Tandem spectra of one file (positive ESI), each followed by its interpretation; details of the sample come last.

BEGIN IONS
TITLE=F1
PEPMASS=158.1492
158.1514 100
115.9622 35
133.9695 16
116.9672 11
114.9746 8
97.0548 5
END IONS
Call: Reads as inorganic or metal-containing ion. A better scan would help confirm this. It comes off at 416 s.

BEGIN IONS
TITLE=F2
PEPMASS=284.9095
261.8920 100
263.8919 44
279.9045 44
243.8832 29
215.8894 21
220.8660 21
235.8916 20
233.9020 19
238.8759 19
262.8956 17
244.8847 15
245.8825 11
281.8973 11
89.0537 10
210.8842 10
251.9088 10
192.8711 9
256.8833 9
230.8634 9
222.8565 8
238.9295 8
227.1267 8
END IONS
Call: Reads as inorganic or metal-containing ion. It comes off at 415 s.

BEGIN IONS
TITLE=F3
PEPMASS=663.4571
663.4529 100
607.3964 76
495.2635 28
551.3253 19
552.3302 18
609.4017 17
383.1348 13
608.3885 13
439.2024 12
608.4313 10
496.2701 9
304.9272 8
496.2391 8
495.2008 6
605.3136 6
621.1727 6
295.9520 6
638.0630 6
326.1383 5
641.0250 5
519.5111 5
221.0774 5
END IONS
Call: Ion C42H64O4P+, likely [M+H]+ of C42H63O4P; structure open. It comes off at 378 s.
Structure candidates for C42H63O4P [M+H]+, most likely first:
- Tris(2,4-di-tert-butylphenyl)phosphate, CC(C)(C)c1ccc(OP(=O)(Oc2ccc(C(C)(C)C)cc2C(C)(C)C)Oc2ccc(C(C)(C)C)cc2C(C)(C)C)c(C(C)(C)C)c1 0.24
- none of these 0.76
Peaks:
- 663.4529 C42H64O4P+ precursor
- 609.4017 C38H58O4P+
- 551.3253 C34H48O4P+
- 495.2635 C30H40O4P+
- 439.2024 C26H32O4P+
- 383.1348 C22H24O4P+

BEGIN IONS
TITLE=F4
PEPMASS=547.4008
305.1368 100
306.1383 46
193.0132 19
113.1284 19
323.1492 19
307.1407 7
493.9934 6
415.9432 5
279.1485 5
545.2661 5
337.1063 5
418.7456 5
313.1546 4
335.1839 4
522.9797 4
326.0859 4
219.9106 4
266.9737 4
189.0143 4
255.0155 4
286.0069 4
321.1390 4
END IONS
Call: Ion C33H55O6+, likely [M+H]+ of C33H54O6; structure open. A better scan would help confirm this. It comes off at 430 s.
Structure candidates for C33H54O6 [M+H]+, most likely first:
- Tris(2-ethylhexyl)trimellitate, CCCCC(CC)COC(=O)c1ccc(C(=O)OCC(CC)CCCC)c(C(=O)OCC(CC)CCCC)c1 0.30
- trioctyl benzene-1,2,4-tricarboxylate, CCCCCCCCOC(=O)c1ccc(C(=O)OCCCCCCCC)c(C(=O)OCCCCCCCC)c1 0.11
- tris(2-methylheptyl) benzene-1,2,4-tricarboxylate, CCCCCC(C)COC(=O)c1ccc(C(=O)OCC(C)CCCCC)c(C(=O)OCC(C)CCCCC)c1 0.08
- CCCCCC(C)COC(=O)c1ccc(C(=O)OCCC(C)CCCC)c(C(=O)OCCCCC(C)CC)c1 0.03
- none of these 0.48
Peaks:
- 335.1839 C19H27O5+
- 323.1492 C17H23O6+
- 305.1368 C17H21O5+
- 193.0132 C9H5O5+

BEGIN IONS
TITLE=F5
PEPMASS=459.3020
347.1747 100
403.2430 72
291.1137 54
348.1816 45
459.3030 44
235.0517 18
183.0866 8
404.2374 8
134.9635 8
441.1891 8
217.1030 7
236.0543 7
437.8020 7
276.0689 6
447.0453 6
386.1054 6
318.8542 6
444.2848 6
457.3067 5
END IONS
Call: Ion formula probably C30H39N2O2+. A better scan would help confirm this. It comes off at 359 s.
Peaks:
- 459.3030 C30H39N2O2+ precursor
- 347.1747 C22H23N2O2+
- 291.1137 C18H15N2O2+

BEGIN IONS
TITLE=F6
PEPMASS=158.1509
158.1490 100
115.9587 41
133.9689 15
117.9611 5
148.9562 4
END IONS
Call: Reads as inorganic or metal-containing ion. It comes off at 395 s.

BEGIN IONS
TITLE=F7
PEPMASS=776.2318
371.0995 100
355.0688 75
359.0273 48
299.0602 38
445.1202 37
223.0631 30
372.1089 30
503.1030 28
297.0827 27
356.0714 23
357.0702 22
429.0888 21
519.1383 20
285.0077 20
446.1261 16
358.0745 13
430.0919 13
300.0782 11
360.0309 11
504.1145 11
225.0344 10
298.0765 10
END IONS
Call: Reads as siloxane background ion. It comes off at 386 s.

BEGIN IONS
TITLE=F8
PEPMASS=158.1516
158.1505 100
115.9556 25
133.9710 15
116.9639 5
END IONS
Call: Reads as inorganic or metal-containing ion. A better scan would help confirm this. It comes off at 376 s.

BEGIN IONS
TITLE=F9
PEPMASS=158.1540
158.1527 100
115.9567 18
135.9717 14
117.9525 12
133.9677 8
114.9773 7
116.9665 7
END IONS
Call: Reads as inorganic or metal-containing ion. A better scan would help confirm this. It comes off at 373 s.

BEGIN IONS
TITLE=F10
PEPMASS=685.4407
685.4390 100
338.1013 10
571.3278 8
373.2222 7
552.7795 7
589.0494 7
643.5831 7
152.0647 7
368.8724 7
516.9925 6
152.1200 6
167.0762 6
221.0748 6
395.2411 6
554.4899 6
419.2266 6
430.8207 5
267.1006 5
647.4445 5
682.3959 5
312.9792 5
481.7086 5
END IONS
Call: Ion formula C42H63NaO4P+; adduct and structure open. This ion alone may not settle the call. It comes off at 379 s.

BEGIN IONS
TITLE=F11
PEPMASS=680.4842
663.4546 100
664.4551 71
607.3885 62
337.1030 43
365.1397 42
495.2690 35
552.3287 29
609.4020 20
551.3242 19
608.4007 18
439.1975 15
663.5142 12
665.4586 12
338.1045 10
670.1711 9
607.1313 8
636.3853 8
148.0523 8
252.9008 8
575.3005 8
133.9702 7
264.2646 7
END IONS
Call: [M+NH4]+ of C42H63O4P, probably Tris(2,4-di-tert-butylphenyl)phosphate, CC(C)(C)c1ccc(OP(=O)(Oc2ccc(C(C)(C)C)cc2C(C)(C)C)Oc2ccc(C(C)(C)C)cc2C(C)(C)C)c(C(C)(C)C)c1. A better scan would help confirm this. It comes off at 382 s.
Structure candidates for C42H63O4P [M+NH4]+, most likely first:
- Tris(2,4-di-tert-butylphenyl)phosphate, CC(C)(C)c1ccc(OP(=O)(Oc2ccc(C(C)(C)C)cc2C(C)(C)C)Oc2ccc(C(C)(C)C)cc2C(C)(C)C)c(C(C)(C)C)c1 0.70
- none of these 0.30
Peaks:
- 663.4546 C42H64O4P+
- 609.4020 C38H58O4P+
- 607.3885 C38H56O4P+
- 551.3242 C34H48O4P+
- 495.2690 C30H40O4P+
- 439.1975 C26H32O4P+
- 264.2646 C18H34N+

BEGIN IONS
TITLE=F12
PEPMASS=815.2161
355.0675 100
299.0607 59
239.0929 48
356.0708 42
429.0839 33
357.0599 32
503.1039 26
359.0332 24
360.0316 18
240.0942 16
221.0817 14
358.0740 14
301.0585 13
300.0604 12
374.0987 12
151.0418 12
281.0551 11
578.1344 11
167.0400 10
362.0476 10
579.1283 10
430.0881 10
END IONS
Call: Reads as siloxane background ion. A better scan would help confirm this. It comes off at 411 s.

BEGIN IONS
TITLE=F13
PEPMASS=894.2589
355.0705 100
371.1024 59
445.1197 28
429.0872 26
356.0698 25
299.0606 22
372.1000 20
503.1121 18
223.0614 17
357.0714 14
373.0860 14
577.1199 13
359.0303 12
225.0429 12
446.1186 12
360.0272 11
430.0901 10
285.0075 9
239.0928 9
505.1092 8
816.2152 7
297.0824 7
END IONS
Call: Reads as siloxane background ion. It comes off at 410 s.

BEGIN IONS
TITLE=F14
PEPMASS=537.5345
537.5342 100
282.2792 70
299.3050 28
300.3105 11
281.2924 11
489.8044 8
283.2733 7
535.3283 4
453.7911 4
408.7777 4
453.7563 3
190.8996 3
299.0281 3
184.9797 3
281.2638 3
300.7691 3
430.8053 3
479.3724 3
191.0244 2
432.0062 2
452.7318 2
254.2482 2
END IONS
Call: Ion C34H69N2O2+, likely [M+H]+ of C34H68N2O2; structure open. It comes off at 358 s.
Structure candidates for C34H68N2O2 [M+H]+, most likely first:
- N-[2-(hexadecanoylamino)ethyl]hexadecanamide, CCCCCCCCCCCCCCCC(=O)NCCNC(=O)CCCCCCCCCCCCCCC 0.39
- 2-hexyl-N-[2-(2-hexyldecanoylamino)ethyl]decanamide, CCCCCCCCC(CCCCCC)C(=O)NCCNC(=O)C(CCCCCC)CCCCCCCC 0.04
- none of these 0.57
Peaks:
- 537.5342 C34H69N2O2+ precursor
- 299.3050 C18H39N2O+
- 283.2733 C17H35N2O+
- 282.2792 C18H36NO+
- 281.2924 C18H37N2+

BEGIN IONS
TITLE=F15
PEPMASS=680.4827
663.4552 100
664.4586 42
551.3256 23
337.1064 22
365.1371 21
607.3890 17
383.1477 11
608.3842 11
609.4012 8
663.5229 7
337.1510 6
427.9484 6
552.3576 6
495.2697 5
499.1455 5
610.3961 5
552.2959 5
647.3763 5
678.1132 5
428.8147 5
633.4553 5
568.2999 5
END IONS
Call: [M+NH4]+ of C42H63O4P, probably Tris(2,4-di-tert-butylphenyl)phosphate, CC(C)(C)c1ccc(OP(=O)(Oc2ccc(C(C)(C)C)cc2C(C)(C)C)Oc2ccc(C(C)(C)C)cc2C(C)(C)C)c(C(C)(C)C)c1. Likely class: Organic phosphoric acids and derivatives. A better scan would help confirm this. It comes off at 381 s.
Structure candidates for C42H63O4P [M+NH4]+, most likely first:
- Tris(2,4-di-tert-butylphenyl)phosphate, CC(C)(C)c1ccc(OP(=O)(Oc2ccc(C(C)(C)C)cc2C(C)(C)C)Oc2ccc(C(C)(C)C)cc2C(C)(C)C)c(C(C)(C)C)c1 0.72
- none of these 0.28
Peaks:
- 663.4552 C42H64O4P+
- 610.3961 C37H57NO4P+
- 609.4012 C38H58O4P+
- 608.3842 C37H55NO4P+
- 607.3890 C38H56O4P+
- 552.3576 C34H51NO3P+
- 551.3256 C34H48O4P+

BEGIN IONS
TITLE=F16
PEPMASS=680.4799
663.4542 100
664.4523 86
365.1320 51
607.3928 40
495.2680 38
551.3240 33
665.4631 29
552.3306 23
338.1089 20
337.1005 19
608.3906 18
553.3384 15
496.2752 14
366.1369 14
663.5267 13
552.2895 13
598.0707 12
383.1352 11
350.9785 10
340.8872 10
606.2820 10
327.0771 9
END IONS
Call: Ion formula probably C42H67NO4P+. Likely class: Organic phosphoric acids and derivatives. A better scan would help confirm this. It comes off at 383 s.
Peaks:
- 664.4523 C41H63NO4P+
- 663.4542 C42H64O4P+
- 607.3928 C38H56O4P+
- 553.3384 C34H50O4P+
- 551.3240 C34H48O4P+
- 495.2680 C30H40O4P+
- 383.1352 C22H24O4P+

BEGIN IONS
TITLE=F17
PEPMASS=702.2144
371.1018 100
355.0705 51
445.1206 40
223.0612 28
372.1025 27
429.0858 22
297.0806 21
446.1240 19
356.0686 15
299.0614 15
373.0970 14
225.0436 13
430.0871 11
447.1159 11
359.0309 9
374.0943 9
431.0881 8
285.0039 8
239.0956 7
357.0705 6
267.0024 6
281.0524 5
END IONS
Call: Reads as siloxane background ion. It comes off at 364 s.

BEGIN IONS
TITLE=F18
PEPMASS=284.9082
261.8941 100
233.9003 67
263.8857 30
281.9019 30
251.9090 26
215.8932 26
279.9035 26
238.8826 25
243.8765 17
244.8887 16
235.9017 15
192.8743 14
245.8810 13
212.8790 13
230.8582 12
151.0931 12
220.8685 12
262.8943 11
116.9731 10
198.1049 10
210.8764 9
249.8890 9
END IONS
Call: Reads as inorganic or metal-containing ion. A better scan would help confirm this. It comes off at 409 s.

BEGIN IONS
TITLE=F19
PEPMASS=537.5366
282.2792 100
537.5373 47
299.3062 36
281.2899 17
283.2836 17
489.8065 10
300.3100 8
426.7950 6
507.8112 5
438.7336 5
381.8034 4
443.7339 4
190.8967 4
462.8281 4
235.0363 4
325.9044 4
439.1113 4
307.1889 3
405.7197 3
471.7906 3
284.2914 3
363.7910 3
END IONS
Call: [M+H]+ of C34H68N2O2; a weak lead is N-[2-(hexadecanoylamino)ethyl]hexadecanamide, CCCCCCCCCCCCCCCC(=O)NCCNC(=O)CCCCCCCCCCCCCCC or something close to it. Likely class: Fatty Acyls. A better scan would help confirm this. It comes off at 357 s.
Structure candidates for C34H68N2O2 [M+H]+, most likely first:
- N-[2-(hexadecanoylamino)ethyl]hexadecanamide, CCCCCCCCCCCCCCCC(=O)NCCNC(=O)CCCCCCCCCCCCCCC 0.63
- none of these 0.37
Peaks:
- 537.5373 C34H69N2O2+ precursor
- 299.3062 C18H39N2O+
- 282.2792 C18H36NO+

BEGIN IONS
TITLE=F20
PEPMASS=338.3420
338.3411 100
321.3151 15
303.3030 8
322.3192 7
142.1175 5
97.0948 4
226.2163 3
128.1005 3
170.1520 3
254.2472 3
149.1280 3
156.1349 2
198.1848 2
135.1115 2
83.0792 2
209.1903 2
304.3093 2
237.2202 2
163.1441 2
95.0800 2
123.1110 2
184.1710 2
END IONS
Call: Tentatively the lipid FA 22:1 amide (C22H43NO, [M+H]+). It comes off at 356 s.
Peaks:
- 338.3411 C22H44NO+ precursor
- 321.3151 C22H41O+
- 303.3030 C22H39+
- 254.2472 C16H32NO+
- 237.2202 C16H29O+
- 226.2163 C14H28NO+
- 209.1903 C14H25O+
- 198.1848 C12H24NO+
- 170.1520 C10H20NO+

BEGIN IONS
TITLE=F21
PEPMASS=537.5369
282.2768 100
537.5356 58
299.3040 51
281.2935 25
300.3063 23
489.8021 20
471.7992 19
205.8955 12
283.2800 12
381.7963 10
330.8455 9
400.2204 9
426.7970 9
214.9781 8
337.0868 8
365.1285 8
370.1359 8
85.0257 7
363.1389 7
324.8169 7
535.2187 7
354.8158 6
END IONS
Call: [M+H]+ of C34H68N2O2; a weak lead is N-[2-(hexadecanoylamino)ethyl]hexadecanamide, CCCCCCCCCCCCCCCC(=O)NCCNC(=O)CCCCCCCCCCCCCCC or something close to it. Likely class: Fatty Acyls. A better scan would help confirm this. It comes off at 357 s.
Structure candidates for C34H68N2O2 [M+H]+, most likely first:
- N-[2-(hexadecanoylamino)ethyl]hexadecanamide, CCCCCCCCCCCCCCCC(=O)NCCNC(=O)CCCCCCCCCCCCCCC 0.63
- none of these 0.37
Peaks:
- 537.5356 C34H69N2O2+ precursor
- 299.3040 C18H39N2O+
- 282.2768 C18H36NO+
- 281.2935 C18H37N2+

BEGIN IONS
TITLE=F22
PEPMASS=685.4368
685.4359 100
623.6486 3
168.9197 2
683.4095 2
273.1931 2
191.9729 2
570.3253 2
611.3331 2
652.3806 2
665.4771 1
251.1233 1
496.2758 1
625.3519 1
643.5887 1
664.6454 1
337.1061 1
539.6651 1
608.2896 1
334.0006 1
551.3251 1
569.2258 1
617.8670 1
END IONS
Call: Ion formula C42H63NaO4P+; adduct and structure open. This ion alone may not settle the call. It comes off at 380 s.

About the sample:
Sample origin: Homo sapiens
Mass spectrometer: maXis
Clinical group: healthy
Material: urine
Dataset: DrugMetabolism
Keywords: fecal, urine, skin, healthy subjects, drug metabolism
